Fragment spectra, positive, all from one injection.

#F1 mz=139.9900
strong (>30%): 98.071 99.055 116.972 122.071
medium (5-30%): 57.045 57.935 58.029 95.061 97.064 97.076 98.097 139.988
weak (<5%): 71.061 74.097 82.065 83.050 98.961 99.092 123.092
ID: Reads as inorganic or metal-containing ion. A better scan would help confirm this. Confidence 0.78. RT 7.6 min.

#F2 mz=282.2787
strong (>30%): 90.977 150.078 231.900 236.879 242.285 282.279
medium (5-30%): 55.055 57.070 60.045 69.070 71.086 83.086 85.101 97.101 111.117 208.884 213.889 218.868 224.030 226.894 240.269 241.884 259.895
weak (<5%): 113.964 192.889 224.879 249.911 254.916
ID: Best ion formula, uncertain: C18H36NO+. A better scan would help confirm this. Confidence 0.60. RT 7.7 min.
Assigned peaks: m/z 282.279 C18H36NO+ (precursor); m/z 240.269 C16H34N+ loss of C2H2O; m/z 111.117 C8H15+; m/z 97.101 C7H13+; m/z 85.101 C6H13+; m/z 83.086 C6H11+; m/z 71.086 C5H11+; m/z 69.070 C5H9+; m/z 60.045 C2H6NO+; m/z 57.070 C4H9+; m/z 55.055 C4H7+

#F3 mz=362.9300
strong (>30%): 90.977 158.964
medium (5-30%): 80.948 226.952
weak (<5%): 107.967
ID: Reads as inorganic or metal-containing ion. Confidence 0.80. RT 7.7 min.

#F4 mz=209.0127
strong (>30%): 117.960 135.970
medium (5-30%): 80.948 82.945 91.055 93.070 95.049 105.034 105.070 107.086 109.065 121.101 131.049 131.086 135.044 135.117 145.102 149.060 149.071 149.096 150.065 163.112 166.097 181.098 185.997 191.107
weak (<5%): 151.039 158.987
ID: Reads as inorganic or metal-containing ion. A better scan would help confirm this. Confidence 0.78. RT 7.7 min.

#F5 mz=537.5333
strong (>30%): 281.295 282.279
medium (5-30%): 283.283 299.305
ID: [M+H]+ of C34H68N2O2; a weak lead is N-[2-(hexadecanoylamino)ethyl]hexadecanamide, CCCCCCCCCCCCCCCC(=O)NCCNC(=O)CCCCCCCCCCCCCCC or something close to it. Confidence 0.68. RT 7.7 min.
Possible structures for C34H68N2O2 [M+H]+ (probability): 0.68 N-[2-(hexadecanoylamino)ethyl]hexadecanamide, CCCCCCCCCCCCCCCC(=O)NCCNC(=O)CCCCCCCCCCCCCCC; 0.32 none of these
Assigned peaks: m/z 299.305 C18H39N2O+; m/z 282.279 C18H36NO+; m/z 281.295 C18H37N2+

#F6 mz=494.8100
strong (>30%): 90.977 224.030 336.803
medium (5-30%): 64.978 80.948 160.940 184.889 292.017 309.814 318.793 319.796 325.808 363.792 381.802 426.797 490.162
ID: Reads as inorganic or metal-containing ion. Confidence 0.65. RT 7.7 min.

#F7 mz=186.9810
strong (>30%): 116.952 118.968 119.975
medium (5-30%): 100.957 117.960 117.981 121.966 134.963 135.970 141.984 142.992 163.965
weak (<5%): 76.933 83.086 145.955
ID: Reads as inorganic or metal-containing ion. Confidence 0.80. RT 7.7 min.

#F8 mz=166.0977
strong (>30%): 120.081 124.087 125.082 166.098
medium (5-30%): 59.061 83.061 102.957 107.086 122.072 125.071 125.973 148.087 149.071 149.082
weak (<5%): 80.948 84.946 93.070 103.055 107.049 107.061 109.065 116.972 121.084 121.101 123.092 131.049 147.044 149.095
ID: Ion C8H12N3O+, likely [M+H]+ of C8H11N3O; structure open. RT 7.7 min.

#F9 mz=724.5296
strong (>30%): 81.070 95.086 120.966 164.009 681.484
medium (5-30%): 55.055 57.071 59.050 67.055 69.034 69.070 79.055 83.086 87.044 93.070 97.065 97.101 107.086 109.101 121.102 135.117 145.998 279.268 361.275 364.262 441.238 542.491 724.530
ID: Best ion formula, uncertain: C41H75NO7P+. A better scan would help confirm this. Confidence 0.88. RT 7.7 min.
Assigned peaks: m/z 724.530 C41H75NO7P+ (precursor); m/z 681.484 C39H70O7P+ loss of C2H5N; m/z 361.275 C23H37O3+; m/z 279.268 C19H35O+; m/z 135.117 C10H15+; m/z 121.102 C9H13+; m/z 109.101 C8H13+; m/z 107.086 C8H11+; m/z 97.101 C7H13+; m/z 97.065 C6H9O+; m/z 95.086 C7H11+; m/z 93.070 C7H9+; m/z 87.044 C4H7O2+; m/z 83.086 C6H11+; m/z 81.070 C6H9+; m/z 79.055 C6H7+; m/z 69.070 C5H9+; m/z 69.034 C4H5O+; m/z 67.055 C5H7+; m/z 59.050 C3H7O+; m/z 57.071 C4H9+; m/z 55.055 C4H7+

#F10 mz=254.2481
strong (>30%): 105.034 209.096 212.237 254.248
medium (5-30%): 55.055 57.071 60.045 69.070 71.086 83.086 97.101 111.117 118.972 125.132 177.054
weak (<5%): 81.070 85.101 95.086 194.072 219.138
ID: Composition C16H32NO+; not identified further. A better scan would help confirm this. RT 7.7 min.

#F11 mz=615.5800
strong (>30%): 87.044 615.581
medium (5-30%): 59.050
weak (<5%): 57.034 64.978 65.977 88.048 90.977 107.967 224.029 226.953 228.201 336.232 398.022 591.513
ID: Reads as inorganic or metal-containing ion. A better scan would help confirm this. Confidence 0.78. RT 7.6 min.

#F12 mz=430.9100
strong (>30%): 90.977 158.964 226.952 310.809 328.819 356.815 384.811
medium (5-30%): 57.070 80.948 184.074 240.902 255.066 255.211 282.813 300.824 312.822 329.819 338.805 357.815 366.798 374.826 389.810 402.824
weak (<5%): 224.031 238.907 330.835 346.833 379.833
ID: Reads as inorganic or metal-containing ion. Confidence 0.80. RT 7.7 min.

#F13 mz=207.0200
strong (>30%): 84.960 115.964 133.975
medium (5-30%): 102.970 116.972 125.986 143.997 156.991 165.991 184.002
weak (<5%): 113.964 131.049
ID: Reads as inorganic or metal-containing ion. Confidence 0.80. RT 7.7 min.

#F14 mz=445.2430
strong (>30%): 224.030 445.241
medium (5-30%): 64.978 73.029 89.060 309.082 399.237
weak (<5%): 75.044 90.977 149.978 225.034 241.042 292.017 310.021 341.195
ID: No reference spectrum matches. No confident formula. Mass differences fit CH2O2 to 399.237. Fragments with one fitting formula: 89.060 C4H9O2+, 73.029 C3H5O2+. RT 7.6 min.

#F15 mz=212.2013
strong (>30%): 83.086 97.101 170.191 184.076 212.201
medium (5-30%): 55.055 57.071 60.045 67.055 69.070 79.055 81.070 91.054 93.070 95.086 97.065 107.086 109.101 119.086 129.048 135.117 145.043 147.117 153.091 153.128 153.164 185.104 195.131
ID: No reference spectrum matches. No confident formula. Mass differences fit C2H2O to 170.191, C3H9N to 153.128. Fragments with one fitting formula: 170.191 C11H24N+, 153.164 C11H21+, 109.101 C8H13+, 97.101 C7H13+, 97.065 C6H9O+, 95.086 C7H11+, 83.086 C6H11+, 81.070 C6H9+, 69.070 C5H9+, 67.055 C5H7+, 60.045 C2H6NO+, 57.071 C4H9+, 55.055 C4H7+. RT 7.7 min.

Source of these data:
Sample origin: Homo sapiens
Instrument: Q Exactive
Preparation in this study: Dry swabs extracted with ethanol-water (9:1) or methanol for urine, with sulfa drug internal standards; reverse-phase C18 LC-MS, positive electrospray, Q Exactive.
Sample: extract: methanol; clinical group: healthy; method: C18 positive ESI, Q Exactive; material: urine
Dataset: Amerindians UrbanizationGradient
Keywords: feces, urine, skin, urban
Repository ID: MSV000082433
